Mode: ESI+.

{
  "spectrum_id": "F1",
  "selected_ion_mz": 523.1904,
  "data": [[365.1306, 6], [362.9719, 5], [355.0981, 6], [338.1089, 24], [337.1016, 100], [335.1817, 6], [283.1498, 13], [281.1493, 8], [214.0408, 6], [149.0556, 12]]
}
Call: Tentative formulas, best first: C24H31N2O11+ (score 0.25, explains 74%). Observed at 3.3 min.

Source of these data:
Species: Homo sapiens
Mass spectrometer: maXis
Study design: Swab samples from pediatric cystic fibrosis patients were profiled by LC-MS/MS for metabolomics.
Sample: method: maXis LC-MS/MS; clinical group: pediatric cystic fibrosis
Data set: Pediatric CF samples
MassIVE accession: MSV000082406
